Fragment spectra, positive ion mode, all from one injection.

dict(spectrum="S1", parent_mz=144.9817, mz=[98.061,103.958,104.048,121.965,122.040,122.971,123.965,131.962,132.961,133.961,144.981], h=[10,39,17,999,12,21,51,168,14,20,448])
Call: Reads as inorganic or metal-containing ion. Observed at 771 s.

dict(spectrum="S2", parent_mz=565.5698, mz=[168.003,197.173,227.124,249.890,281.292,281.813,282.279,283.281,284.278,299.304,299.338,299.842,300.304,302.054,309.329,310.309,310.671,310.743,311.313,312.314,327.093,327.333,328.342,346.964,393.966,419.001,427.801,435.368,504.410,563.220,564.031,565.566], h=[15,26,24,21,89,14,727,182,36,182,30,37,53,22,118,999,16,29,200,18,19,50,31,26,27,18,19,17,15,12,21,901], annotation=["","","","","C18H37N2+","","C18H36NO+","","","C18H39N2O+","","","","","","C20H40NO+","","","","","","C20H43N2O+","","","","","","","","","","C36H73N2O2+ (precursor)"])
Call: [M+H]+ of C36H72N2O2; probably N-[2-(hexadecanoylamino)ethyl]octadecanamide, CCCCCCCCCCCCCCCCCC(=O)NCCNC(=O)CCCCCCCCCCCCCCC or a near isomer. A better scan would help confirm this. Observed at 788 s.
Ranked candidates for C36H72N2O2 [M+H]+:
N-[2-(hexadecanoylamino)ethyl]octadecanamide, CCCCCCCCCCCCCCCCCC(=O)NCCNC(=O)CCCCCCCCCCCCCCC: 74%
something else: 26%

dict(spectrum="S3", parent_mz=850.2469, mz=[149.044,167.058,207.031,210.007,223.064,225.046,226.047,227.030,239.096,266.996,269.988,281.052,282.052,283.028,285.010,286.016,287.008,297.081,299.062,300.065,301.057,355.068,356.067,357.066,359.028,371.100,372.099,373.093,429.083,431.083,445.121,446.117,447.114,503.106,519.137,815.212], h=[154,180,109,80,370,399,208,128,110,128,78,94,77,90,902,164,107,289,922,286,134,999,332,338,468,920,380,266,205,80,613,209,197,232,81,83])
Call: Reads as siloxane background ion. Observed at 801 s.

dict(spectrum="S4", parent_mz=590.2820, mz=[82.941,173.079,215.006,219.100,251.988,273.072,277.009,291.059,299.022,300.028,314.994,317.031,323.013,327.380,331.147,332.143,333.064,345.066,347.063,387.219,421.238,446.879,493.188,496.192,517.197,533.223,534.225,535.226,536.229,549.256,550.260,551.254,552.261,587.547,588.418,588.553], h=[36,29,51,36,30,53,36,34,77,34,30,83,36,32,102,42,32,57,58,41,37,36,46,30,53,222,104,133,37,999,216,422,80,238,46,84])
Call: Candidate ion formulas, none certain: C27H44NO13+ (score 0.19, explains 79%). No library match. Observed at 807 s.

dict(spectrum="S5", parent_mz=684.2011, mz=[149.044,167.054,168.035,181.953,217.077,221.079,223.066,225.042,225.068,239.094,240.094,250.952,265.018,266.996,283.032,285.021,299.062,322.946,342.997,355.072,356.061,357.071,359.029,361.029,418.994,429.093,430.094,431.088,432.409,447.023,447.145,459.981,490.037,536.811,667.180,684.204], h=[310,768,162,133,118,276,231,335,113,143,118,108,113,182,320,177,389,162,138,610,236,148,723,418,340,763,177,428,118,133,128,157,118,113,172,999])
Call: Reads as siloxane background ion. A better scan would help confirm this. Observed at 816 s.

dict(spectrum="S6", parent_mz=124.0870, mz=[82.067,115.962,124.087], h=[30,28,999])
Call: Ion formula probably C6H10N3+. A better scan would help confirm this. Observed at 830 s.

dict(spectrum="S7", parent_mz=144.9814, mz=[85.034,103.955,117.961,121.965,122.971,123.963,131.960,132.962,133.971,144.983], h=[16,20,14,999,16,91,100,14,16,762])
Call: Reads as inorganic or metal-containing ion. Observed at 844 s.

dict(spectrum="S8", parent_mz=537.5346, mz=[125.134,143.056,151.014,154.975,174.996,181.159,237.976,238.004,240.995,254.245,255.920,275.909,281.292,282.228,282.280,283.282,284.286,285.289,299.300,300.306,306.095,310.310,311.312,317.873,327.338,342.071,386.142,390.016,406.111,421.828,455.177,467.205,488.816,535.147,537.533], h=[15,12,15,19,12,16,20,29,19,36,16,26,256,27,999,175,21,19,160,45,19,26,13,21,15,23,20,15,15,12,17,12,14,13,697], annotation=["","","","","","","","","","","","","C18H37N2+","","C18H36NO+","","","","","","","","","","","","","","","","","","","","C34H69N2O2+ (precursor)"])
Call: [M+H]+ of C34H68N2O2; a weak lead is N-[2-(hexadecanoylamino)ethyl]hexadecanamide, CCCCCCCCCCCCCCCC(=O)NCCNC(=O)CCCCCCCCCCCCCCC or something close to it. Class: Fatty Acyls. A better scan would help confirm this. Observed at 855 s.
Ranked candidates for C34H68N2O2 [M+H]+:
N-[2-(hexadecanoylamino)ethyl]hexadecanamide, CCCCCCCCCCCCCCCC(=O)NCCNC(=O)CCCCCCCCCCCCCCC: 59%
something else: 41%

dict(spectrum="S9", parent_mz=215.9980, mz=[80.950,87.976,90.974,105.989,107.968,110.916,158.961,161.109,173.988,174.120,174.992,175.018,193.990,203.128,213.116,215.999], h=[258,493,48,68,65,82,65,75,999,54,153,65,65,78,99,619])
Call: Reads as inorganic or metal-containing ion. A better scan would help confirm this. Observed at 856 s.

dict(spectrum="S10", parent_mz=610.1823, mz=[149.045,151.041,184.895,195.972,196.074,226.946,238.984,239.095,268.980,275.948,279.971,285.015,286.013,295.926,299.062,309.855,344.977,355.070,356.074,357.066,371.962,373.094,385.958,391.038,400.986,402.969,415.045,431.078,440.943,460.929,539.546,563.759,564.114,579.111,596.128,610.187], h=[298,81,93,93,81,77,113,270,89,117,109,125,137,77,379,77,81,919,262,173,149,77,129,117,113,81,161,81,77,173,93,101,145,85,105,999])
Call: Reads as siloxane background ion. A better scan would help confirm this. Observed at 861 s.

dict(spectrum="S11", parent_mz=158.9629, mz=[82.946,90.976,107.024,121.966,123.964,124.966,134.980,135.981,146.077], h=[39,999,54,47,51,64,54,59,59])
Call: Reads as inorganic or metal-containing ion. Observed at 866 s.

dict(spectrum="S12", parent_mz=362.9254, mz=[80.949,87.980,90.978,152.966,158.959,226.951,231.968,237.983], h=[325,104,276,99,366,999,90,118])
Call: Reads as inorganic or metal-containing ion. Observed at 872 s.

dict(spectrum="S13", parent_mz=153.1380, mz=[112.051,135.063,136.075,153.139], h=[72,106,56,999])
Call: Ion formula probably C9H17N2+. A better scan would help confirm this. Observed at 872 s.

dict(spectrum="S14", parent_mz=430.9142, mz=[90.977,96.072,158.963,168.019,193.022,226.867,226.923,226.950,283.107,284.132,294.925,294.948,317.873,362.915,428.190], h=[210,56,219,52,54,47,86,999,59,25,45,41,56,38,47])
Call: Reads as inorganic or metal-containing ion. Observed at 874 s.

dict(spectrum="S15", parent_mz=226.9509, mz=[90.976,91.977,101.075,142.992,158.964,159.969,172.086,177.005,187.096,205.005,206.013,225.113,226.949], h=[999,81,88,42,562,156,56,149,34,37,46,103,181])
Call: Reads as inorganic or metal-containing ion. Observed at 875 s.

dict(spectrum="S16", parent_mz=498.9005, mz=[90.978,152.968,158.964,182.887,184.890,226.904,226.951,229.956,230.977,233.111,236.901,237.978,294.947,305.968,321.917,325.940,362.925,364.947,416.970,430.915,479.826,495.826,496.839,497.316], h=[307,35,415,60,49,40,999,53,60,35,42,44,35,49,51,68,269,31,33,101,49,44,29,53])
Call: Reads as inorganic or metal-containing ion. Observed at 875 s.

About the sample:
Mass spectrometer: maXis 4G
Run type: blank
Project: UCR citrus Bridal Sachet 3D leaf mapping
